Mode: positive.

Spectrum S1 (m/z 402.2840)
+++ [over 50%]: 167.106 [C10H15O2+] 213.112 [C11H17O4+ (C10H23NO2 lost)] | ++ [10 to 50%]: 107.085 [C8H11+] 149.096 [C10H13O+] 195.101 [C11H15O3+] | + [up to 10%]: 121.101 [C9H13+] 170.117 [C9H16NO2+] 177.091 [C11H13O2+] 214.116 384.251
Assignment: Ion formula probably C21H40NO6+. Estimated probability 0.66. Observed at 429 s.

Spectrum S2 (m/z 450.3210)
+++ [over 50%]: 173.132 [C13H17+] | ++ [10 to 50%]: 255.210 [C19H27+ from *C1(C)CCCC2(C)c3ccc(C(C)C)cc3CCC12] 327.231 394.070 | + [up to 10%]: 133.086 174.135 185.132 [C14H17+] 256.213 338.007 393.068
Assignment: Likely CC(C)c1ccc2c(c1)CCC1C(C)(C(=O)OCCOCCOCCO)CCCC21C (C26H40O5, [M+NH4]+). Class: Prenol lipids. Estimated probability 0.73. Observed at 430 s.
Possible structures for C26H40O5 [M+NH4]+ (probability): 0.73 CC(C)c1ccc2c(c1)CCC1C(C)(C(=O)OCCOCCOCCO)CCCC21C; 0.27 something else

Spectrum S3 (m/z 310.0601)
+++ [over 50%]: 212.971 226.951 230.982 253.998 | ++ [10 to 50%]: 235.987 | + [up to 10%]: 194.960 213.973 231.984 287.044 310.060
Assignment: Likely inorganic or metal-containing ion. Estimated probability 0.80. Observed at 438 s.

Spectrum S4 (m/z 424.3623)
+++ [over 50%]: 89.059 133.086 | ++ [10 to 50%]: 57.070 [C4H9+] 71.085 [C5H11+] 85.101 [C6H13+] 239.148 [C10H23O6+ (C12H27N lost)] 407.336 [C22H47O6+ (NH3 lost)] | + [up to 10%]: 73.065 [C4H9O+] 130.086 177.112
Assignment: Tentatively Laureth-5, CCCCCCCCCCCCOCCOCCOCCOCCOCCO or a related isomer (C22H46O6, [M+NH4]+). Class: Organooxygen compounds. Estimated probability 0.69. Observed at 440 s.
Possible structures for C22H46O6 [M+NH4]+ (probability): 0.69 Laureth-5, CCCCCCCCCCCCOCCOCCOCCOCCOCCO; 0.07 CCCCCC(C)CCCCCOCCOCCOCCOCCOCCO; 0.06 CCCCCCCCC(C)CCOCCOCCOCCOCCOCCO; 0.03 CCCCCCC(C)CCCCOCCOCCOCCOCCOCCO; 0.15 something else

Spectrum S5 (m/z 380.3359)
+++ [over 50%]: 89.060 | ++ [10 to 50%]: 57.070 [C4H9+] 71.085 [C5H11+] 85.101 [C6H13+] 91.054 [C7H7+] 132.081 133.086 195.122 [C8H19O5+ (C12H27N lost)] 363.310 [C20H43O5+ (NH3 lost)] | + [up to 10%]: 177.112
Assignment: [M+NH4]+ of C20H42O5; probably 3,6,9,12-Tetraoxatetracosan-1-ol, CCCCCCCCCCCCOCCOCCOCCOCCO or a near isomer. Class: Organooxygen compounds. Estimated probability 0.74. Observed at 441 s.
Possible structures for C20H42O5 [M+NH4]+ (probability): 0.74 3,6,9,12-Tetraoxatetracosan-1-ol, CCCCCCCCCCCCOCCOCCOCCOCCO; 0.03 2-[2-[2-[2-(3-methylundecoxy)ethoxy]ethoxy]ethoxy]ethanol, CCCCCCCCC(C)CCOCCOCCOCCOCCO; 0.23 something else

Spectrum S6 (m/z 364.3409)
+++ [over 50%]: 89.059 | ++ [10 to 50%]: 57.070 [C4H9+] 71.085 [C5H11+] 85.101 [C6H13+] 133.086 151.096 [C6H15O4+] 195.122 337.025 | + [up to 10%]: 90.063 189.163 [C14H21+ (C6H25NO4 lost)]
Assignment: Tentatively 2-[2-(2-tetradecoxyethoxy)ethoxy]ethanol, CCCCCCCCCCCCCCOCCOCCOCCO or a related isomer (C20H42O4, [M+NH4]+). Class: Organooxygen compounds. Estimated probability 0.50. Observed at 442 s.
Possible structures for C20H42O4 [M+NH4]+ (probability): 0.50 2-[2-(2-tetradecoxyethoxy)ethoxy]ethanol, CCCCCCCCCCCCCCOCCOCCOCCO; 0.50 something else

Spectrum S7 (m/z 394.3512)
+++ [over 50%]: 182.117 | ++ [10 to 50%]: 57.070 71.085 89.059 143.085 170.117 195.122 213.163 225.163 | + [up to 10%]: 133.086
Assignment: Composition C21H48NO5+; not identified further. Observed at 442 s.

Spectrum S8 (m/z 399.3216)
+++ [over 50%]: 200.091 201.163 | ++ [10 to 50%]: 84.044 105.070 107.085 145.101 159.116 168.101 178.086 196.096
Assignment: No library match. Candidate ion formulas, none certain: C22H43N2O4+ (score 0.34, explains 92%). Small ions: 159.116 C12H15+, 145.101 C11H13+, 107.085 C8H11+, 105.070 C8H9+, 84.044 C4H6NO+. Observed at 448 s.

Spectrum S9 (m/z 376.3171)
+++ [over 50%]: 89.059 376.317 [C22H43NNaO2+ precursor] | ++ [10 to 50%]: 57.070 [C4H9+] 71.085 [C5H11+] 85.101 [C6H13+] 133.086 195.122 | + [up to 10%]: 69.070 [C5H9+] 123.044 143.085
Assignment: Ion formula probably C22H43NNaO2+. Another ion of the same compound would help confirm this. Estimated probability 0.78. Observed at 452 s.

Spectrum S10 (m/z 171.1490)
+++ [over 50%]: 89.071 [C3H9N2O+ (C6H10 lost)] 171.149 [C9H19N2O+ precursor] | ++ [10 to 50%]: 72.044 [C3H6NO+ (C6H13N lost)] 83.085 [C6H11+ (C3H8N2O lost)] 100.112 [C6H14N+ (C3H5NO lost)] | + [up to 10%]: 57.070 [C4H9+ (C5H10N2O lost)] 84.044 [C4H6NO+ (C5H13N lost)] 109.101 [C8H13+ (CH6N2O lost)] 130.050 148.977
Assignment: [M+H]+ of C9H18N2O; best candidate, uncertain: 3-Cyclohexyl-1,1-dimethylurea, CN(C)C(=O)NC1CCCCC1. Estimated probability 0.61. Observed at 454 s.
Possible structures for C9H18N2O [M+H]+ (probability): 0.61 3-Cyclohexyl-1,1-dimethylurea, CN(C)C(=O)NC1CCCCC1; 0.39 something else

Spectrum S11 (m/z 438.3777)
+++ [over 50%]: 89.059 133.086 | ++ [10 to 50%]: 57.070 [C4H9+] 71.085 [C5H11+] 85.101 [C6H13+] 177.112 239.148 [C10H23O6+ (C13H29N lost)] 421.352 [C23H49O6+ (NH3 lost)] | + [up to 10%]: 130.086 151.096 [C6H15O4+]
Assignment: C23H52NO6+; most likely C23H48O6 as [M+NH4]+. No structure assigned. Class: Organooxygen compounds. Estimated probability 0.88. Observed at 456 s.
Possible structures for C23H48O6 [M+NH4]+ (probability): 0.13 2-[2-[2-[2-(2-tridecoxyethoxy)ethoxy]ethoxy]ethoxy]ethanol, CCCCCCCCCCCCCOCCOCCOCCOCCOCCO; 0.08 CCCCCCCCCCCC(C)OCCOCCOCCOCCOCCO (in silico); 0.03 CCCCCCCC(CCCCC)OCCOCCOCCOCCOCCO; 0.76 something else

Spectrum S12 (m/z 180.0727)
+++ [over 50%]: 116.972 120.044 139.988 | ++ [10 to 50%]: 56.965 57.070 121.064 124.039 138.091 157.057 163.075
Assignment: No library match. No confident formula. Small ions: 57.070 C4H9+. Observed at 460 s.

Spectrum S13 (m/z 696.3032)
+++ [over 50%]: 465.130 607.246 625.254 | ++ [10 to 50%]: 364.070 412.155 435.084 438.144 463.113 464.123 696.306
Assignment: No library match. Candidate ion formulas, none certain: C43H42N3O6+ (score 0.19, explains 93%). Observed at 462 s.

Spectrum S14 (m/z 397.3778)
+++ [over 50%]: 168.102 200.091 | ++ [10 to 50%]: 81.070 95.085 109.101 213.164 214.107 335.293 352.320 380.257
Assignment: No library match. No confident formula. Precursor loses C2H7N to 352.320. Small ions: 109.101 C8H13+, 95.085 C7H11+, 81.070 C6H9+. Observed at 463 s.

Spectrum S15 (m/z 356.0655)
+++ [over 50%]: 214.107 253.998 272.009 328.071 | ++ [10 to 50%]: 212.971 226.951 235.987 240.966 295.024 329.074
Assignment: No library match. No confident formula. Precursor loses CO to 328.071. Observed at 465 s.

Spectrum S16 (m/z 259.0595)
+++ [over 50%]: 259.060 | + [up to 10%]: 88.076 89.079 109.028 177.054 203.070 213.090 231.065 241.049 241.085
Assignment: Composition C14H11O5+; not identified further. Observed at 467 s.

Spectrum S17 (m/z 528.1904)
+++ [over 50%]: 528.191 [C29H24FN7NaO+ precursor] | ++ [10 to 50%]: 70.078 133.101 287.029 296.067 412.150 413.149 415.165 | + [up to 10%]: 414.157 [C26H21N3NaO+ (C3H3FN4 lost)] 456.190
Assignment: [M+Na]+ of C29H24FN7O; probably Adavivint, CC(C)CC(=O)Nc1cncc(-c2ccc3[nH]nc(-c4nc5c(-c6cccc(F)c6)cncc5[nH]4)c3c2)c1 or a near isomer. This scan alone may not settle the call. Estimated probability 0.75. Observed at 472 s.
Possible structures for C29H24FN7O [M+Na]+ (probability): 0.42 Adavivint, CC(C)CC(=O)Nc1cncc(-c2ccc3[nH]nc(-c4nc5c(-c6cccc(F)c6)cncc5[nH]4)c3c2)c1; 0.58 something else

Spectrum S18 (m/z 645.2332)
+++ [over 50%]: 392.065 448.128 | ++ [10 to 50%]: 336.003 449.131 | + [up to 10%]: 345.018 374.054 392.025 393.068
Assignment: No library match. Candidate ion formulas, none certain: C27H42N4O10PS+ (score 0.09, explains 91%). Observed at 472 s.

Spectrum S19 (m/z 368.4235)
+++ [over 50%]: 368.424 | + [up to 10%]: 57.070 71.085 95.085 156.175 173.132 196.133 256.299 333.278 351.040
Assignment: Ion formula probably C25H54N+. Observed at 473 s.

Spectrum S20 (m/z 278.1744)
+++ [over 50%]: 278.174 [C16H24NO3+ precursor] | ++ [10 to 50%]: 140.034 [C6H6NO3+ (C10H18 lost)] 191.996 | + [up to 10%]: 57.070 [C4H9+] 71.085 [C5H11+] 81.070 [C6H9+ (C10H15NO3 lost)] 95.085 [C7H11+ (C9H13NO3 lost)] 154.049 [C7H8NO3+ (C9H16 lost)] 166.086 [C9H12NO2+ (C7H12O lost)] 193.993
Assignment: C16H24NO3+; most likely C16H23NO3 as [M+H]+. No structure assigned. Estimated probability 0.74. Observed at 477 s.
Possible structures for C16H23NO3 [M+H]+ (probability): 0.10 Cordypyridone B, C=CC1(C)CC(C)CC(C)C1c1c(O)ccn(O)c1=O; 0.90 something else

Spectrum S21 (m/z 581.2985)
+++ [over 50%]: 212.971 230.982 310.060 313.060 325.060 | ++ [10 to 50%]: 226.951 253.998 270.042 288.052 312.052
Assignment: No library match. Candidate ion formulas, none certain: C27H51O9P2+ (score 0.64, explains 96%). If right, neutral C27H50O9P2, [M+H]+. If C27H51O9P2+: fragments: 325.060 C11H19O7P2+, 313.060 C10H19O7P2+, 230.982 C4H9O7P2+, 226.951 C4H5O7P2+, 212.971 C4H7O6P2+. Observed at 477 s.

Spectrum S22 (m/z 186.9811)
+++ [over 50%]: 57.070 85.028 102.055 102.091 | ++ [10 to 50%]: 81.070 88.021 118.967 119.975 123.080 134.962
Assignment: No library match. No confident formula. Observed at 480 s.

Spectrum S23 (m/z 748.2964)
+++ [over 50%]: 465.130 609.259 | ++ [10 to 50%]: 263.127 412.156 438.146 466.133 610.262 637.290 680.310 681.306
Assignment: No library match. No confident formula. Observed at 481 s.

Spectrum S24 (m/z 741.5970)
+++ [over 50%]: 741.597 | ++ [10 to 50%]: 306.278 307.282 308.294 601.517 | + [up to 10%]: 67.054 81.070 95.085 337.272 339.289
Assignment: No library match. No confident formula. Small ions: 95.085 C7H11+, 81.070 C6H9+, 67.054 C5H7+. Observed at 485 s.

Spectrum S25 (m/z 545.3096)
+++ [over 50%]: 163.111 [C11H15O+ from *Cc1ccc(O)c(C(C)(C)C)c1] 267.122 [C14H19O5+] 323.184 [C18H27O5+ from *CC(CO)(CO)COC(=O)CCc1ccc(O)c(C(C)(C)C)c1] | ++ [10 to 50%]: 83.049 [C5H7O+] 101.060 [C5H9O2+] 107.049 [C7H7O+ hydroxybenzyl] 149.059 [C9H9O2+] 415.174 [C23H27O7+ (C8H18O lost)] 471.236 [C27H35O7+ (C4H10O lost)] 527.298 [C31H43O7+ (H2O lost)]
Assignment: Likely CC(C)(C)c1cc(CCC(=O)OCC(CO)(CO)COC(=O)CCc2ccc(O)c(C(C)(C)C)c2)ccc1O (C31H44O8, [M+H]+). Estimated probability 0.71. Observed at 490 s.
Possible structures for C31H44O8 [M+H]+ (probability): 0.71 CC(C)(C)c1cc(CCC(=O)OCC(CO)(CO)COC(=O)CCc2ccc(O)c(C(C)(C)C)c2)ccc1O; 0.29 something else

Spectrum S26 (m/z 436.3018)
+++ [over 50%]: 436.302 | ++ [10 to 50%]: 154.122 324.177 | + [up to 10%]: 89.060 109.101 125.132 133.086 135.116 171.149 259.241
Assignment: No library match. No confident formula. Small ions: 171.149 C9H19N2O+, 154.122 C9H16NO+, 135.116 C10H15+, 133.086 C6H13O3+, 125.132 C9H17+, 109.101 C8H13+, 89.060 C4H9O2+. Observed at 490 s.

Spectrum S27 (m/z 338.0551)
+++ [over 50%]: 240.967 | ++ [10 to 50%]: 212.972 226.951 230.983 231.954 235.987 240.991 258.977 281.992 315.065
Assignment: Likely inorganic or metal-containing ion. Estimated probability 0.80. Observed at 496 s.

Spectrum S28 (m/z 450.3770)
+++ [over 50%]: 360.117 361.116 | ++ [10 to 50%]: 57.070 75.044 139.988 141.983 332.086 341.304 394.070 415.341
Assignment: Composition C24H52NO6+; not identified further. This scan alone may not settle the call. Much of the strong signal is not assigned to this ion. Observed at 496 s.

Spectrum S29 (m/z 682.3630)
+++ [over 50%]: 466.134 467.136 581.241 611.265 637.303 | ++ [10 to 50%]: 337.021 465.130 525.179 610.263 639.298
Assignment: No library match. No confident formula. Observed at 497 s.

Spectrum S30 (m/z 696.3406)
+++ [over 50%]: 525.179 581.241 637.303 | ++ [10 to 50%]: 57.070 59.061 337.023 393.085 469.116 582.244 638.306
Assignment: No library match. No confident formula. Small ions: 59.061 C2H7N2+, 57.070 C4H9+. Observed at 497 s.

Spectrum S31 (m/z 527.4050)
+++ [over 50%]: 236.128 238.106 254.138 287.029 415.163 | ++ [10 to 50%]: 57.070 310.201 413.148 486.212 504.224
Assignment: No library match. No confident formula. Small ions: 57.070 C4H9+. Observed at 500 s.

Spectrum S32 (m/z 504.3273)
+++ [over 50%]: 504.328 [C27H47NNaO6+ precursor] | ++ [10 to 50%]: 254.138 [C13H20NO4+] 444.307 [C25H43NNaO4+ (C2H4O2 lost)] | + [up to 10%]: 190.122 [C12H16NO+] 208.133 [C12H18NO2+] 236.127 [C13H18NO3+] 332.183 [C17H27NNaO4+ (C10H20O2 lost)] 388.245 [C21H35NNaO4+ (C6H12O2 lost)] 392.203 [C19H31NNaO6+ (C8H16 lost)] 445.311
Assignment: Ion formula probably C27H47NNaO6+. Estimated probability 0.61. Observed at 500 s.

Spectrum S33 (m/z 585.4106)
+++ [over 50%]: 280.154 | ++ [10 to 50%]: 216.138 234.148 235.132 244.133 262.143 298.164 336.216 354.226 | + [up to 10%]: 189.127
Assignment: Ion formula probably C36H57O6+. This scan alone may not settle the call. Much of the strong signal is not assigned to this ion. Observed at 501 s.

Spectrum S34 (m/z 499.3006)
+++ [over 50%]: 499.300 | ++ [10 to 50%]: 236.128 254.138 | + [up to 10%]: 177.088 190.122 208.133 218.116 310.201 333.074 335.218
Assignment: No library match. No confident formula. Observed at 506 s.

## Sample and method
MS platform: Q Exactive
Preparation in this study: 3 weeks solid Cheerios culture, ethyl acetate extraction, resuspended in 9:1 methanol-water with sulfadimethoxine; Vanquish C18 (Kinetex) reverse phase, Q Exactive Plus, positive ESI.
This injection: method: C18 reverse phase, positive ESI, Q Exactive; material: altertoxin II; extract: ethyl acetate; run type: standard
Dataset: Chemical and Genetic Fungal Diversity
Tags: LCMS, ALTERNARIA
MassIVE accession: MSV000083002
